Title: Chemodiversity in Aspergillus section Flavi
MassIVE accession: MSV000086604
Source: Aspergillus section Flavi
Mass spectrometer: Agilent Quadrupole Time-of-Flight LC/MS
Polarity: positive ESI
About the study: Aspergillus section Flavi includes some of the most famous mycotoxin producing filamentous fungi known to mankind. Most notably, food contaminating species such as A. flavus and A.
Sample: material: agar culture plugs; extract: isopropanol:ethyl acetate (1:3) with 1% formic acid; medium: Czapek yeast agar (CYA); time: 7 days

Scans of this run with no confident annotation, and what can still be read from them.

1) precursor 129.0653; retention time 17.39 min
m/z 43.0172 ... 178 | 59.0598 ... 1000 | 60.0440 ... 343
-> Ion C5H9N2O2+, likely [M+H]+ of C5H8N2O2; structure open.
Peaks: 43.0172 C2H3O+ loss of C3H6N2O; 59.0598 C2H7N2+ loss of C3H2O2; 60.0440 C2H6NO+ loss of C3H3NO

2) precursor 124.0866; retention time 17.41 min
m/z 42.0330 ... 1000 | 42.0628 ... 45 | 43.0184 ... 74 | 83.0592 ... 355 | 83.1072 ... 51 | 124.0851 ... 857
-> Small ions: 42.0330 C2H4N+. No formula scored well. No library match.

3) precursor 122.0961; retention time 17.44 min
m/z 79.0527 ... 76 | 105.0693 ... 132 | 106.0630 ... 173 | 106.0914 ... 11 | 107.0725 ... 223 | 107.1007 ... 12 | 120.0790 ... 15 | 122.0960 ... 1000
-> Ion C8H12N+, likely [M+H]+ of C8H11N; structure open. This scan alone may not settle the call.
Candidates for C8H11N [M+H]+, with the chance of each: 24% 2,4,6-Trimethylpyridine, Cc1cc(C)nc(C)c1; 6% N,N-Dimethylaniline, CN(C)c1ccccc1; 6% 2,5-Xylidine, Cc1ccc(C)c(N)c1; 64% other
Peaks: 105.0693 C8H9+ loss of NH3; 107.0725 C7H9N+•; 122.0960 precursor

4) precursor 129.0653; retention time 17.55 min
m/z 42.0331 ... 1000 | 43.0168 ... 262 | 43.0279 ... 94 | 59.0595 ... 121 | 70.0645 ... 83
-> Tentative composition C5H9N2O2+.
Candidates, with the chance of each: 9% CC(=O)NCC(N)C(=O)O as [M+H-H2O]+; 4% N-(2-oxoazetidin-3-yl)acetamide, CC(=O)NC1CNC1=O as [M+H]+; 87% other
Peaks: 42.0331 C2H4N+ loss of C3H5NO2; 43.0168 C2H3O+ loss of C3H6N2O; 59.0595 C2H7N2+ loss of C3H2O2; 70.0645 C4H8N+ loss of CHNO2

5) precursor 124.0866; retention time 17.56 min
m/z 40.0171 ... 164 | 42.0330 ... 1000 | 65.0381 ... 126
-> Ion C6H10N3+, likely [M+H]+ of C6H9N3; structure open.
Candidates for C6H9N3 [M+H]+, with the chance of each: 33% benzene-1,3,5-triamine, Nc1cc(N)cc(N)c1; 7% 2-amino-4,6-dimethylpyrimidine, Cc1cc(C)nc(N)n1; 5% benzene-1,2,4-triamine, Nc1ccc(N)c(N)c1; 55% other
Peaks: 40.0171 C2H2N+ loss of C4H8N2; 42.0330 C2H4N+ loss of C4H6N2; 65.0381 C5H5+ loss of CH5N3

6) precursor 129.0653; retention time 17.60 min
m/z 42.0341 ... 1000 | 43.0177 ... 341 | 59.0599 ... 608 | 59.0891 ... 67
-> Tentative composition C5H9N2O2+.
Candidates, with the chance of each: 9% CC(=O)NCC(N)C(=O)O as [M+H-H2O]+; 4% N-(2-oxoazetidin-3-yl)acetamide, CC(=O)NC1CNC1=O as [M+H]+; 87% other
Peaks: 42.0341 C2H4N+ loss of C3H5NO2; 43.0177 C2H3O+ loss of C3H6N2O; 59.0599 C2H7N2+ loss of C3H2O2

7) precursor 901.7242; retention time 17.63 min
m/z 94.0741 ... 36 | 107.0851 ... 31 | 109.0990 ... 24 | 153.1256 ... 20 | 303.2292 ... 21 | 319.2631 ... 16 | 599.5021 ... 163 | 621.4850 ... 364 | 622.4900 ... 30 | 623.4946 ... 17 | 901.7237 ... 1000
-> Tentative composition C57H98NaO6+.
Peaks: 107.0851 C8H11+; 153.1256 C8H18NaO+; 303.2292 C18H32NaO2+; 319.2631 C21H35O2+; 901.7237 precursor

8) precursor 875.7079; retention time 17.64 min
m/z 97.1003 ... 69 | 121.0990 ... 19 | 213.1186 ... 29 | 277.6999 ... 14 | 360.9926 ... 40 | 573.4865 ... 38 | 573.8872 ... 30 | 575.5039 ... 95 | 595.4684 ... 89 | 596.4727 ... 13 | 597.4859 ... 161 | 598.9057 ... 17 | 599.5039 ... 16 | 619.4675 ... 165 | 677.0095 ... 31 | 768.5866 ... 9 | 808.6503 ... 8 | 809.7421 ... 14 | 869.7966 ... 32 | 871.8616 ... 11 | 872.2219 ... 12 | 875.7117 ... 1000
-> Tentative composition C55H96NaO6+.
Peaks: 97.1003 C7H13+; 575.5039 C37H67O4+; 599.5039 C39H67O4+; 619.4675 C39H64NaO4+; 875.7117 precursor

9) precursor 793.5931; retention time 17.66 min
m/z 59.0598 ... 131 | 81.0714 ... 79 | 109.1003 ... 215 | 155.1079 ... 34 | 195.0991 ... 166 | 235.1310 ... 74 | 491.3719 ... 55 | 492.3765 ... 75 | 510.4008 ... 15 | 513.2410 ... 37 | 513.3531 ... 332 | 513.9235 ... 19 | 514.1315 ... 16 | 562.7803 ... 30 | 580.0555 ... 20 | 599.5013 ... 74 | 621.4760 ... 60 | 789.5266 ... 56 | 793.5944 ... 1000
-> Ion C48H82NaO7+, likely [M+Na]+ of C48H82O7; structure open. This scan alone may not settle the call.
Peaks: 109.1003 C8H13+; 195.0991 C9H16NaO3+; 513.3531 C30H50NaO5+; 793.5944 precursor

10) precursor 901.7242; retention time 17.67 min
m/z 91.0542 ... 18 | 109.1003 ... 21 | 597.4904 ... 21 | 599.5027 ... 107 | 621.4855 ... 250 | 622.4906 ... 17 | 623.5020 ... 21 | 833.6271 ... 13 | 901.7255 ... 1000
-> Tentative composition C57H98NaO6+.
Peaks: 91.0542 C7H7+; 109.1003 C8H13+; 901.7255 precursor

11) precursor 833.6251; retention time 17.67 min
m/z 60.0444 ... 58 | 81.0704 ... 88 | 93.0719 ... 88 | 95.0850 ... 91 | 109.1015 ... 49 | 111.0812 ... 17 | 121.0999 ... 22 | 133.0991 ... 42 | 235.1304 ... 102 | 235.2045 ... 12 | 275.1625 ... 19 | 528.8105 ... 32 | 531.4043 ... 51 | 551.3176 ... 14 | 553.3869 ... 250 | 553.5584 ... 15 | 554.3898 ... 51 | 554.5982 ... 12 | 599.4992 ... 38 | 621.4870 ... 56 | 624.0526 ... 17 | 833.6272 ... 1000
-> Tentative composition C51H86NaO7+. This scan alone may not settle the call.
Candidates for C51H86O7 [M+Na]+, with the chance of each: 16% CCC=CCC1C(O)CCC1CC(=O)OCC(COC(=O)CCCCCCCC=CCC=CCCCCC)OC(=O)CCCCCCCC=CCC=CCCCCC; 6% CCC=CCC1C(O)CCC1CC(=O)OC(COC(=O)CCCCCCCC=CCC=CCCCCC)COC(=O)CCCCCCCC=CCC=CCCCCC; 78% other
Peaks: 81.0704 C6H9+; 95.0850 C7H11+; 109.1015 C8H13+; 111.0812 C7H11O+; 121.0999 C9H13+; 235.1304 C12H20NaO3+; 235.2045 C16H27O+; 531.4043 C33H55O5+; 833.6272 precursor

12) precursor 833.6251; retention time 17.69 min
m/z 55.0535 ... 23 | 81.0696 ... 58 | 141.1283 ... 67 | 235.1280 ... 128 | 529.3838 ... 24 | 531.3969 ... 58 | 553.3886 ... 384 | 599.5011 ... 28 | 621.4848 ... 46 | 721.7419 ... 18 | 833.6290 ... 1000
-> Small ions: 81.0696 C6H9+, 55.0535 C4H7+. No formula scored well. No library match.

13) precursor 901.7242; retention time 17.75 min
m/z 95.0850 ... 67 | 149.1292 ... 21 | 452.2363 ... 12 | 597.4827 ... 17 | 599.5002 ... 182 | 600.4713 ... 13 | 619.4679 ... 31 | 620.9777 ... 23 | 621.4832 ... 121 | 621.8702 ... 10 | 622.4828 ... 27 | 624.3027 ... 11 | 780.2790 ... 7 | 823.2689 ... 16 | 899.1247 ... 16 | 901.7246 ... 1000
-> Tentative composition C57H98NaO6+.
Peaks: 95.0850 C7H11+; 597.4827 C37H66NaO4+; 901.7246 precursor

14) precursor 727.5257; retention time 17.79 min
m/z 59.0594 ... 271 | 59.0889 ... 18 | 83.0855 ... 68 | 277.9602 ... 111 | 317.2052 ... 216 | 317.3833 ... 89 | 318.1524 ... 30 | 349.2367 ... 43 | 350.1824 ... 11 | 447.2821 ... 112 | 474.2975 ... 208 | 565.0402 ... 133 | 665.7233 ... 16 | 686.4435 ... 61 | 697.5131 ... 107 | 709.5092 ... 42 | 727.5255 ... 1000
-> Precursor loses CH2O to 697.5131. Small ions: 83.0855 C6H11+, 59.0594 C2H7N2+. No formula scored well. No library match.

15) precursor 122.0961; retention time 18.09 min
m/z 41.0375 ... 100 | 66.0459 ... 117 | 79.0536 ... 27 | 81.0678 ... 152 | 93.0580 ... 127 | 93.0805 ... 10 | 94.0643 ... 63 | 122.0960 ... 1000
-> Composition C8H12N+; not identified further.
Peaks: 41.0375 C3H5+ loss of C5H7N; 79.0536 C6H7+ loss of C2H5N; 93.0580 C6H7N+•; 122.0960 precursor

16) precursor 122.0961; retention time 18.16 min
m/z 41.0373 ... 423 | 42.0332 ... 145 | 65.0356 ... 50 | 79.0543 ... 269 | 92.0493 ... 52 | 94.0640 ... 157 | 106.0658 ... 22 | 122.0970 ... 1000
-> Composition C8H12N+; not identified further.
Candidates for C8H11N [M+H]+, with the chance of each: 8% 2,4,6-Trimethylpyridine, Cc1cc(C)nc(C)c1; 6% 2,6-Xylidine, Cc1cccc(C)c1N; 4% 2,3-Xylidine, Cc1cccc(N)c1C; 3% 2,5-Xylidine, Cc1ccc(C)c(N)c1; 3% 2,4-Dimethylaniline, Cc1ccc(N)c(C)c1; 76% other
Peaks: 42.0332 C2H4N+ loss of C6H8; 79.0543 C6H7+ loss of C2H5N; 92.0493 C6H6N+ loss of C2H6; 94.0640 C6H8N+ loss of C2H4; 106.0658 C7H8N+ loss of CH4; 122.0970 precursor

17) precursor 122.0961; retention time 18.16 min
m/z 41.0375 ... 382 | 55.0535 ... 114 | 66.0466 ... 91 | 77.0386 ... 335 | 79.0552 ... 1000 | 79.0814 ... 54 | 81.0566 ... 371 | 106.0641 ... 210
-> Ion C8H12N+, likely [M+H]+ of C8H11N; structure open.

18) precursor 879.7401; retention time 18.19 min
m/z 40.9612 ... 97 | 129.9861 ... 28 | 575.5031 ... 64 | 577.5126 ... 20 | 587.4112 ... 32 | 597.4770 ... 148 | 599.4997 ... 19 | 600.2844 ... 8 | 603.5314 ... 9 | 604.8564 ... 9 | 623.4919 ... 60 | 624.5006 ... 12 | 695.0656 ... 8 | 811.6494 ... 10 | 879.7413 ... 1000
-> Composition C55H100NaO6+; not identified further. This scan alone may not settle the call.

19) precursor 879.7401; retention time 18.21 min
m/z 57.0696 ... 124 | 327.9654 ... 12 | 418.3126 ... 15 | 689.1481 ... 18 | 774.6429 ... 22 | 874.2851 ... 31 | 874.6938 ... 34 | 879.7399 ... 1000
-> Ion C57H99O6+, likely [M+H]+ of C57H98O6; structure open. This scan alone may not settle the call.
Peaks: 57.0696 C4H9+; 879.7399 precursor

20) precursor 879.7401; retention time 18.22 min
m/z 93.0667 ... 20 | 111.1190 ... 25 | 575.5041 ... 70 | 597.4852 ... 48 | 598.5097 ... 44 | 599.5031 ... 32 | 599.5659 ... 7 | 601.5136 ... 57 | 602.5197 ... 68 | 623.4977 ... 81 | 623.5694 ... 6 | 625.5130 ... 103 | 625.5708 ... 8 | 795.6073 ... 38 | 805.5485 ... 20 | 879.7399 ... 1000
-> Tentative composition C55H100NaO6+.
Peaks: 575.5041 C37H67O4+; 601.5136 C37H70NaO4+; 623.4977 C39H68NaO4+; 623.5694 C41H76NaO2+; 625.5130 C39H70NaO4+; 879.7399 precursor

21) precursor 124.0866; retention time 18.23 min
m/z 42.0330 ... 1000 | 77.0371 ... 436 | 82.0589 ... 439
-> Ion C6H10N3+, likely [M+H]+ of C6H9N3; structure open.
Candidates for C6H9N3 [M+H]+, with the chance of each: 11% Ampyzine, CN(C)c1cnccn1; 3% 2-amino-4,6-dimethylpyrimidine, Cc1cc(C)nc(N)n1; 86% other
Peaks: 42.0330 C2H4N+ loss of C4H6N2

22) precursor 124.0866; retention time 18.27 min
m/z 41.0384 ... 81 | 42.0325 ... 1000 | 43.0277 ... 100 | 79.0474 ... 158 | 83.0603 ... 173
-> Composition C6H10N3+; not identified further.
